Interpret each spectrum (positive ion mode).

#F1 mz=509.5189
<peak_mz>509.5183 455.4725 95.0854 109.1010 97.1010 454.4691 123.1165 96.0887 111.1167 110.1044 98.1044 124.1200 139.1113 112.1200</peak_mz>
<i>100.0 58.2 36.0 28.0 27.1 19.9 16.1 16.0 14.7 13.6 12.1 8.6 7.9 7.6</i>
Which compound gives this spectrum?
Fragments with one fitting formula: 123.1165 C9H15+, 111.1167 C8H15+, 109.1010 C8H13+, 97.1010 C7H13+, 95.0854 C7H11+. Elutes at 66.0 min.

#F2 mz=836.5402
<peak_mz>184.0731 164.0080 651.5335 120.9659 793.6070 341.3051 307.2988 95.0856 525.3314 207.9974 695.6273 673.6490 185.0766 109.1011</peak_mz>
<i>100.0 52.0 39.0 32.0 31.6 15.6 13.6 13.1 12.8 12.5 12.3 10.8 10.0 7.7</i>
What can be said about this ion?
Ion C46H79NO10P+, likely [M+H]+ of C46H78NO10P; structure open. Likely class: Glycerophospholipids. (p = 0.84). Elutes at 66.4 min.
Annotated peaks: 95.0856 C7H11+; 109.1011 C8H13+; 184.0731 C5H15NO4P+; 307.2988 C21H39O+; 341.3051 C21H41O3+; 525.3314 C29H50O6P+

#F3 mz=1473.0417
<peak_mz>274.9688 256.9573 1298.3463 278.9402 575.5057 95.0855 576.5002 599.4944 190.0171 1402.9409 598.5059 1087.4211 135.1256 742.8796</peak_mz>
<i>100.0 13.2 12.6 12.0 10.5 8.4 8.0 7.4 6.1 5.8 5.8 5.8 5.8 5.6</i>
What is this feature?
Ion formula probably C81H152NO17P2+. Likely class: Glycerophospholipids. Another ion of the same compound would help confirm this. (p = 0.80). Elutes at 66.4 min.
Annotated peaks: 95.0855 C7H11+; 256.9573 C4H4NO10P+•

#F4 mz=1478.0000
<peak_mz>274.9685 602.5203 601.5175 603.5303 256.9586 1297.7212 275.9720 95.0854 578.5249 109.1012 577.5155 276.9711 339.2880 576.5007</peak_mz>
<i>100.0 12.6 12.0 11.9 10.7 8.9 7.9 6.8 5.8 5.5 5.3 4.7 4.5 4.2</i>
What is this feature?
A weak lead: CL 72:5, C81H148O17P2, [M+Na]+. A better scan would help confirm this. (p = 0.54). Elutes at 66.5 min.
Annotated peaks: 95.0854 C7H11+; 109.1012 C8H13+; 256.9586 C3H8NaO8P2+; 274.9685 C3H10NaO9P2+

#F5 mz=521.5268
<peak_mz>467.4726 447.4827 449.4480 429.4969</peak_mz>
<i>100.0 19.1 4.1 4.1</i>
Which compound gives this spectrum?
Likely inorganic or metal-containing ion. A better scan would help confirm this. (p = 0.78). Elutes at 66.9 min.

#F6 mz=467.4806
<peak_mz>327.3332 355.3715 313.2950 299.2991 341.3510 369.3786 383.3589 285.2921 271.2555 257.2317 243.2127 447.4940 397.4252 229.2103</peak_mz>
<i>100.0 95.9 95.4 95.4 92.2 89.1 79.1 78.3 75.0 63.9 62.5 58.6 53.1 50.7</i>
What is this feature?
Ion formula probably C31H63O2+. A better scan would help confirm this. Some main peaks are unassigned, so the spectrum may be mixed. Elutes at 66.9 min.

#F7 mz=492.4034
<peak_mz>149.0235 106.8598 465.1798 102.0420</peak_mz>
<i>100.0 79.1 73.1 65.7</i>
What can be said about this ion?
Ion formula probably C30H54NO4+. Elutes at 67.1 min.

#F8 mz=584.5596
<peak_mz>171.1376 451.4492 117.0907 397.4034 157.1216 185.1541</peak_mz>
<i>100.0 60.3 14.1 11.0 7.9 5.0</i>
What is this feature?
Ion formula probably C36H74NO4+. A better scan would help confirm this. (p = 0.72). Elutes at 67.1 min.
Annotated peaks: 117.0907 C6H13O2+; 157.1216 C9H17O2+; 171.1376 C10H19O2+; 185.1541 C11H21O2+; 397.4034 C26H53O2+; 451.4492 C30H59O2+

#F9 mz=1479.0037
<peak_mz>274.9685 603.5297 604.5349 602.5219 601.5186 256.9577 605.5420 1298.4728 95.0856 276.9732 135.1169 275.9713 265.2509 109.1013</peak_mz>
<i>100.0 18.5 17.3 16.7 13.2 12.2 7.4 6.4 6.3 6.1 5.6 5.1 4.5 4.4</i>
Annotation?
Fragments with one fitting formula: 135.1169 C10H15+, 95.0856 C7H11+. Elutes at 67.1 min.

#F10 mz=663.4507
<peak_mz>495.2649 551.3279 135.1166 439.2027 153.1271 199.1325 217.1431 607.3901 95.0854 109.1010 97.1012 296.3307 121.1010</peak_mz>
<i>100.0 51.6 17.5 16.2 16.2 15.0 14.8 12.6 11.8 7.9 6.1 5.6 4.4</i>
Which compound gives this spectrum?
Likely Tris(2,4-di-tert-butylphenyl)phosphate, CC(C)(C)c1ccc(OP(=O)(Oc2ccc(C(C)(C)C)cc2C(C)(C)C)Oc2ccc(C(C)(C)C)cc2C(C)(C)C)c(C(C)(C)C)c1 (C42H63O4P, [M+H]+). (p = 0.74). Elutes at 67.2 min.
Candidates for C42H63O4P [M+H]+, with the chance of each: Tris(2,4-di-tert-butylphenyl)phosphate, CC(C)(C)c1ccc(OP(=O)(Oc2ccc(C(C)(C)C)cc2C(C)(C)C)Oc2ccc(C(C)(C)C)cc2C(C)(C)C)c(C(C)(C)C)c1 (0.74); tris(3,5-ditert-butylphenyl) phosphate, CC(C)(C)c1cc(OP(=O)(Oc2cc(C(C)(C)C)cc(C(C)(C)C)c2)Oc2cc(C(C)(C)C)cc(C(C)(C)C)c2)cc(C(C)(C)C)c1 (0.04); something else (0.22)
Annotated peaks: 95.0854 C7H11+; 97.1012 C7H13+; 109.1010 C8H13+; 121.1010 C9H13+; 135.1166 C10H15+; 153.1271 C10H17O+; 439.2027 C26H32O4P+; 495.2649 C30H40O4P+; 551.3279 C34H48O4P+; 607.3901 C38H56O4P+ loss of C4H8

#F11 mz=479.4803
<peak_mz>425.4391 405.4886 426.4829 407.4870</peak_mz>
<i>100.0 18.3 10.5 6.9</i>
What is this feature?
Ion formula probably C32H63O2+. A better scan would help confirm this. Elutes at 67.5 min.

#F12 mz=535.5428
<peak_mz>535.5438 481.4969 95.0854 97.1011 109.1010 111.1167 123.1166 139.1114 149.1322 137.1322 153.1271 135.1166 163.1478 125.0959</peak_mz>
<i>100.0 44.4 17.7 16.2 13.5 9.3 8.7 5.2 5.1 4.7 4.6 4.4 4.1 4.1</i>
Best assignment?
Ion formula probably C36H71O2+. Another ion of the same compound would help confirm this. (p = 0.69). Elutes at 67.7 min.
Annotated peaks: 95.0854 C7H11+; 97.1011 C7H13+; 109.1010 C8H13+; 111.1167 C8H15+; 123.1166 C9H15+; 125.0959 C8H13O+; 135.1166 C10H15+; 137.1322 C10H17+; 139.1114 C9H15O+; 149.1322 C11H17+; 153.1271 C10H17O+; 163.1478 C12H19+; 481.4969 C32H65O2+ loss of C4H6; 535.5438 C36H71O2+ (precursor)

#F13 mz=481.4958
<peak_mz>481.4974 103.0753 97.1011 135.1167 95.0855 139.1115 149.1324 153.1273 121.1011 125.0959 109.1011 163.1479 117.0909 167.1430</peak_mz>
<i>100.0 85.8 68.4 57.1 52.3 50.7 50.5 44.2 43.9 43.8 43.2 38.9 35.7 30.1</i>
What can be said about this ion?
Tentatively Methyl hentriacontanoate, CCCCCCCCCCCCCCCCCCCCCCCCCCCCCCC(=O)OC or a related isomer (C32H64O2, [M+H]+). Likely class: Fatty Acyls. (p = 0.51). Elutes at 67.7 min.
Candidates for C32H64O2 [M+H]+, with the chance of each: Methyl hentriacontanoate, CCCCCCCCCCCCCCCCCCCCCCCCCCCCCCC(=O)OC (0.21); ethyl triacontanoate, CCCCCCCCCCCCCCCCCCCCCCCCCCCCCC(=O)OCC (0.05); hexyl hexacosanoate, CCCCCCCCCCCCCCCCCCCCCCCCCC(=O)OCCCCCC (0.04); something else (0.70)
Annotated peaks: 95.0855 C7H11+; 97.1011 C7H13+; 103.0753 C5H11O2+; 109.1011 C8H13+; 117.0909 C6H13O2+; 121.1011 C9H13+; 125.0959 C8H13O+; 135.1167 C10H15+; 139.1115 C9H15O+; 149.1324 C11H17+; 153.1273 C10H17O+; 163.1479 C12H19+; 167.1430 C11H19O+; 481.4974 C32H65O2+ (precursor)

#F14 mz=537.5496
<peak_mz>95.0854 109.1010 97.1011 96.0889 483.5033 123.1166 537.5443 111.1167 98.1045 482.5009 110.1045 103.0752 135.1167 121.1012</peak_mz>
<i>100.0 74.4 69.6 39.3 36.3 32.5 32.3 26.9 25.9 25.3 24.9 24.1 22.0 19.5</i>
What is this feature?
Fragments with one fitting formula: 135.1167 C10H15+, 123.1166 C9H15+, 121.1012 C9H13+, 111.1167 C8H15+, 109.1010 C8H13+, 103.0752 C5H11O2+, 97.1011 C7H13+, 95.0854 C7H11+. Elutes at 67.7 min.

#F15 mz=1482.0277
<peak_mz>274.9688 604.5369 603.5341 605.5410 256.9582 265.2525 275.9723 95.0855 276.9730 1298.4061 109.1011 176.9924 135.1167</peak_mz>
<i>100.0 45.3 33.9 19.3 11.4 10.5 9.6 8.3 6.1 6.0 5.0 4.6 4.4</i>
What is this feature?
Ion formula probably C81H150NaO17P2+. Likely class: Glycerophospholipids. The selected precursor is its M+2 isotope peak. (p = 0.77). Elutes at 67.9 min.

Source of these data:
Source: Mus musculus
Instrument: LTQ Orbitrap Velos
Sample metadata: strain: C57BL/6J; extract: MPLEx chloroform/methanol, lipid phase; method: LC-MS/MS lipidomics, positive mode, C18 150 mm; material: brain cortex; treatment: wild-type West Nile virus; time: 1 days
Project: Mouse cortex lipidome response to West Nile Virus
Tags: omics, lipidomics, WNV
MassIVE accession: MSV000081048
